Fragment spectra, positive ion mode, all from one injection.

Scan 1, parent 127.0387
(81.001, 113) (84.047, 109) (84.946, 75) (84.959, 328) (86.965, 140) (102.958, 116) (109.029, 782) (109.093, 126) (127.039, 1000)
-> Tentative composition C6H7O3+. It comes off at 51 s.

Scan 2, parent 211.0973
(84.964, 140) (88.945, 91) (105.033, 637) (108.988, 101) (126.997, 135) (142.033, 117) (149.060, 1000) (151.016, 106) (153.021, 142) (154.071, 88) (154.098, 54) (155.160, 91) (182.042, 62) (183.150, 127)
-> Tentatively 2-(2-Hydroxyethoxy)ethyl benzoate, O=C(OCCOCCO)c1ccccc1 (C11H14O4, [M+H]+). Confidence 0.69. It comes off at 42 s.
Peaks: 149.060: C9H9O2+ | 105.033: C7H5O+
Candidates for C11H14O4 [M+H]+, with the chance of each: 2-(2-Hydroxyethoxy)ethyl benzoate, O=C(OCCOCCO)c1ccccc1, p=0.69 | not listed, p=0.31

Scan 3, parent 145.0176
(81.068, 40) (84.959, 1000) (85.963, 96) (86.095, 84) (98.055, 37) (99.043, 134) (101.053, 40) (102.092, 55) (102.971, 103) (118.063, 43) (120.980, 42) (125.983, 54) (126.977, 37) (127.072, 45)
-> Reads as inorganic or metal-containing ion. Confidence 0.80. It comes off at 54 s.

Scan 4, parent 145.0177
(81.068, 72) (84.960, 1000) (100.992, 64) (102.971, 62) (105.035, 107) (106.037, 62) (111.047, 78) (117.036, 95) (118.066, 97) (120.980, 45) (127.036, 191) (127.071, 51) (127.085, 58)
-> Reads as inorganic or metal-containing ion. Confidence 0.80. It comes off at 43 s.

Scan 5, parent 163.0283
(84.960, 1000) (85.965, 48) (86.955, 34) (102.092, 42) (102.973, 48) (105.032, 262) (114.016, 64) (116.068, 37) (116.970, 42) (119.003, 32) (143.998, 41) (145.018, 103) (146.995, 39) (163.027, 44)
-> Reads as inorganic or metal-containing ion. Confidence 0.80. It comes off at 41 s.

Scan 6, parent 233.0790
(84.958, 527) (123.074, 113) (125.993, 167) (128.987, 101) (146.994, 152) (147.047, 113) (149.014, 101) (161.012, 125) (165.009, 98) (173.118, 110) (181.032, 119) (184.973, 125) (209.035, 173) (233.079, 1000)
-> Composition C11H14NaO4+; not identified further. Another ion of the same compound would help confirm this. Some main peaks are unassigned, so the spectrum may be mixed. It comes off at 70 s.

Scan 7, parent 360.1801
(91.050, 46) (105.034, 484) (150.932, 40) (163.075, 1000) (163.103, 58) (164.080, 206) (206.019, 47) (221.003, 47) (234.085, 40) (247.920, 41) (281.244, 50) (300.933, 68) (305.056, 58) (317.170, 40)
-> Composition C20H26NO5+; not identified further. This scan alone may not settle the call. Confidence 0.96. It comes off at 49 s.
Peaks: 163.075: C10H11O2+ | 105.034: C7H5O+

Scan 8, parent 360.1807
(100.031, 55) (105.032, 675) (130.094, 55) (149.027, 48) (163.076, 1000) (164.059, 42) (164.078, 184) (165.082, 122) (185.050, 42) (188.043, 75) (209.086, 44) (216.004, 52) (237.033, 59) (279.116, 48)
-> Composition C20H26NO5+; not identified further. This scan alone may not settle the call. Confidence 0.95. It comes off at 48 s.
Peaks: 163.076: C10H11O2+

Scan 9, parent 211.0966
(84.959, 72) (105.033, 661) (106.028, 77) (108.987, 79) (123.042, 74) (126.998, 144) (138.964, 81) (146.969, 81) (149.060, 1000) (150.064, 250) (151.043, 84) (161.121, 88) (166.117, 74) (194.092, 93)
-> [M+H]+ of C11H14O4, probably 2-(2-Hydroxyethoxy)ethyl benzoate, O=C(OCCOCCO)c1ccccc1. This scan alone may not settle the call. Confidence 0.77. It comes off at 42 s.
Peaks: 149.060: C9H9O2+ | 105.033: C7H5O+ benzoyl
Candidates for C11H14O4 [M+H]+, with the chance of each: 2-(2-Hydroxyethoxy)ethyl benzoate, O=C(OCCOCCO)c1ccccc1, p=0.77 | not listed, p=0.23

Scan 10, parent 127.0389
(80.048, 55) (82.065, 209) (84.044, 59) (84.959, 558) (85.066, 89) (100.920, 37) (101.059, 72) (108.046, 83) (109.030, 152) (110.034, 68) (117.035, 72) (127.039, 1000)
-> Composition C6H7O3+; not identified further. It comes off at 59 s.

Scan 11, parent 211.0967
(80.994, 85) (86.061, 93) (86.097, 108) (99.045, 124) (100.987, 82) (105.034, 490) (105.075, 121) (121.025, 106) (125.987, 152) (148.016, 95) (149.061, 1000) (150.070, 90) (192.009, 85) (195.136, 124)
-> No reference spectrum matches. No confident formula. Small ions: 99.045 C5H7O2+, 86.061 C4H8NO+. It comes off at 36 s.

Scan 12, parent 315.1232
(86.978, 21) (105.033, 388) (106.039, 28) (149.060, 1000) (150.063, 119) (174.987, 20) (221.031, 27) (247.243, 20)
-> Likely formula C18H18O5 ([M+H]+, ion C18H19O5+). This scan alone may not settle the call. Confidence 0.78. It comes off at 64 s.
Peaks: 149.060: C9H9O2+ | 105.033: C7H5O+
Candidates for C18H18O5 [M+H]+, with the chance of each: Diethylene glycol dibenzoate, O=C(OCCOCCOC(=O)c1ccccc1)c1ccccc1, p=0.33 | not listed, p=0.67

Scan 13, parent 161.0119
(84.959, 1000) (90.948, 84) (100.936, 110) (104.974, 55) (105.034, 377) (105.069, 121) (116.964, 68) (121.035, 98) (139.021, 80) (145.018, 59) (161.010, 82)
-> Reads as inorganic or metal-containing ion. This scan alone may not settle the call. Confidence 0.77. It comes off at 53 s.

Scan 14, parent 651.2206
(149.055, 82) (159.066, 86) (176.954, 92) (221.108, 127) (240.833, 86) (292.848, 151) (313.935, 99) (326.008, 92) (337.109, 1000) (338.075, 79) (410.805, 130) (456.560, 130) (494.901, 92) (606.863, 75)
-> Tentative composition C36H36NaO10+. This scan alone may not settle the call. Confidence 0.81. It comes off at 54 s.
Peaks: 159.066: C7H11O4+

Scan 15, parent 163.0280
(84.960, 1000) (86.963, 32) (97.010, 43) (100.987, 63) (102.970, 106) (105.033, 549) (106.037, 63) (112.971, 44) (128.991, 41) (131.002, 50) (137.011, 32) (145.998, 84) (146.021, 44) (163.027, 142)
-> Reads as inorganic or metal-containing ion. Confidence 0.80. It comes off at 42 s.

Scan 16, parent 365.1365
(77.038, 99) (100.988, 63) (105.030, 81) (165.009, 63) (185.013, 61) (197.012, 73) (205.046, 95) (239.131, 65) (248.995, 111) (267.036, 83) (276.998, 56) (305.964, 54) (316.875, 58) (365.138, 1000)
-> Composition C20H22NaO5+; not identified further. Another ion of the same compound would help confirm this. It comes off at 68 s.

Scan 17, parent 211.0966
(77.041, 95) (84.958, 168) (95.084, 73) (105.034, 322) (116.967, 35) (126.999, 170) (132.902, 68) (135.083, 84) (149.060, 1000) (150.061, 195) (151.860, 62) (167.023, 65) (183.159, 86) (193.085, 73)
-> Likely formula C11H14O4 ([M+H]+, ion C11H15O4+). This scan alone may not settle the call. Confidence 0.92. It comes off at 37 s.
Peaks: 193.085: C11H13O3+ | 149.060: C9H9O2+ | 105.034: C7H5O+
Candidates for C11H14O4 [M+H]+, with the chance of each: 2-(2-Hydroxyethoxy)ethyl benzoate, O=C(OCCOCCO)c1ccccc1, p=0.34 | 2-(methoxymethoxy)ethyl benzoate, COCOCCOC(=O)c1ccccc1, p=0.29 | not listed, p=0.37

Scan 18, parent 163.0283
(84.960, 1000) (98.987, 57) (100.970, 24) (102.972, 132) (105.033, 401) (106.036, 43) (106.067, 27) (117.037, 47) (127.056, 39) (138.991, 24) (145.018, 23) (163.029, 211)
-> Reads as inorganic or metal-containing ion. Confidence 0.80. It comes off at 41 s.

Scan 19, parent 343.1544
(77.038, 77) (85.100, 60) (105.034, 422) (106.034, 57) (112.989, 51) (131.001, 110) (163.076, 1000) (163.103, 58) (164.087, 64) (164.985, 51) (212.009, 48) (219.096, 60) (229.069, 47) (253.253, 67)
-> Likely Di(propylene glycol) dibenzoate, CC(COCC(C)OC(=O)c1ccccc1)OC(=O)c1ccccc1 or a close isomer (C20H22O5, [M+H]+). Confidence 0.74. It comes off at 35 s.
Peaks: 163.076: C10H11O2+ | 105.034: C7H5O+ | 77.038: C6H5+
Candidates for C20H22O5 [M+H]+, with the chance of each: Di(propylene glycol) dibenzoate, CC(COCC(C)OC(=O)c1ccccc1)OC(=O)c1ccccc1, p=0.43 | 3-(3-benzoyloxypropoxy)propyl benzoate, O=C(OCCCOCCCOC(=O)c1ccccc1)c1ccccc1, p=0.09 | 2-(2-benzoyloxypropoxy)propyl benzoate, CC(COC(=O)c1ccccc1)OCC(C)OC(=O)c1ccccc1, p=0.08 | not listed, p=0.40

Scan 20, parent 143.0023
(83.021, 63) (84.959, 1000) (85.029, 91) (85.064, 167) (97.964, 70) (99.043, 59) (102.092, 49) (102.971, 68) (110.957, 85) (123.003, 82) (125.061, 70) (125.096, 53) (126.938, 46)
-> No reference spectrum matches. No confident formula. It comes off at 39 s.

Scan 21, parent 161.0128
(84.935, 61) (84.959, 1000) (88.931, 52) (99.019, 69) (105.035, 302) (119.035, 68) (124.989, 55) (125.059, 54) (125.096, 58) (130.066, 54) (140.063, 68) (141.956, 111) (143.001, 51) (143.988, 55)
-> Reads as inorganic or metal-containing ion. Confidence 0.80. It comes off at 58 s.

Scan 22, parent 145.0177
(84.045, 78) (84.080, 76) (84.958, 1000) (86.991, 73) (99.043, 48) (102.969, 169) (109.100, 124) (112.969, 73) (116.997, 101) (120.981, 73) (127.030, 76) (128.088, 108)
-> Reads as inorganic or metal-containing ion. Confidence 0.80. It comes off at 46 s.

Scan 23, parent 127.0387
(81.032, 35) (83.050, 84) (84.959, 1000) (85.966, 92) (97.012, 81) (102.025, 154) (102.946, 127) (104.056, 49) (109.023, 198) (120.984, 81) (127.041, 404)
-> Tentative composition C6H7O3+. This scan alone may not settle the call. Some main peaks are unassigned, so the spectrum may be mixed. It comes off at 49 s.

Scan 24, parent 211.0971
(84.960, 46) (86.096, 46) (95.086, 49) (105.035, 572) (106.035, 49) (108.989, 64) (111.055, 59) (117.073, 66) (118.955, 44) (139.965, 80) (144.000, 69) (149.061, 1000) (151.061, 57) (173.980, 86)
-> Likely formula C11H14O4 ([M+H]+, ion C11H15O4+). Some main peaks are unassigned, so the spectrum may be mixed. It comes off at 41 s.

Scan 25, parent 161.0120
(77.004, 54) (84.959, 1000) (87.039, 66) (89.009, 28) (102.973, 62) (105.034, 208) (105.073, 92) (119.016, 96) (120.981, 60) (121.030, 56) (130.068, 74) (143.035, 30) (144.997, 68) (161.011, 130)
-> Reads as inorganic or metal-containing ion. Confidence 0.80. It comes off at 56 s.

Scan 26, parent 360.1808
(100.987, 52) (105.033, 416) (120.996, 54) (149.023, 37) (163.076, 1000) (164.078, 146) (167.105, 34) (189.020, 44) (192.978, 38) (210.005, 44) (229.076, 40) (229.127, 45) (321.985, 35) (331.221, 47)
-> Composition C20H26NO5+; not identified further. This scan alone may not settle the call. Confidence 0.93. It comes off at 39 s.
Peaks: 163.076: C10H11O2+ | 105.033: C7H5O+ | 100.987: C3HO4+

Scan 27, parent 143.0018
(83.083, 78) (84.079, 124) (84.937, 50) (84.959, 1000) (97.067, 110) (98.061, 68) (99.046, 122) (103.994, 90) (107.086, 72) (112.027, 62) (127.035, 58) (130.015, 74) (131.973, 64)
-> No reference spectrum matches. No confident formula. It comes off at 58 s.

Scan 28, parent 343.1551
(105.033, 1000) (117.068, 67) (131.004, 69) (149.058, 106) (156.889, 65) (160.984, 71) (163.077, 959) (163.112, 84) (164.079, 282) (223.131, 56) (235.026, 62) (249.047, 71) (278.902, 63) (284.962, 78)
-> Tentatively Di(propylene glycol) dibenzoate, CC(COCC(C)OC(=O)c1ccccc1)OC(=O)c1ccccc1 or a related isomer (C20H22O5, [M+H]+). This scan alone may not settle the call. Confidence 0.64. It comes off at 38 s.
Peaks: 163.112: C11H15O+ | 163.077: C10H11O2+ | 105.033: C7H5O+
Candidates for C20H22O5 [M+H]+, with the chance of each: Di(propylene glycol) dibenzoate, CC(COCC(C)OC(=O)c1ccccc1)OC(=O)c1ccccc1, p=0.40 | 3-(3-benzoyloxypropoxy)propyl benzoate, O=C(OCCCOCCCOC(=O)c1ccccc1)c1ccccc1, p=0.06 | 2-(2-benzoyloxypropoxy)propyl benzoate, CC(COC(=O)c1ccccc1)OCC(C)OC(=O)c1ccccc1, p=0.06 | not listed, p=0.48

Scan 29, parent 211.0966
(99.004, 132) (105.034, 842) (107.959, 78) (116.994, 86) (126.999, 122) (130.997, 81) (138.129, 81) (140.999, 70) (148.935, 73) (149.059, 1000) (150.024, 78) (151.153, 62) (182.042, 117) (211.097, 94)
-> Likely formula C11H14O4 ([M+H]+, ion C11H15O4+). Confidence 0.88. It comes off at 40 s.
Peaks: 211.097: C11H15O4+ precursor | 149.059: C9H9O2+ | 105.034: C7H5O+
Candidates for C11H14O4 [M+H]+, with the chance of each: 2-(2-Hydroxyethoxy)ethyl benzoate, O=C(OCCOCCO)c1ccccc1, p=0.46 | 2-(methoxymethoxy)ethyl benzoate, COCOCCOC(=O)c1ccccc1, p=0.06 | not listed, p=0.48

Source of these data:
MS platform: maXis
Run type: blank
Study: CMI - UVA Fecal Metabolomics 10.11.2018
Keywords: CMI, GNPS, Fecal, Metabolomics
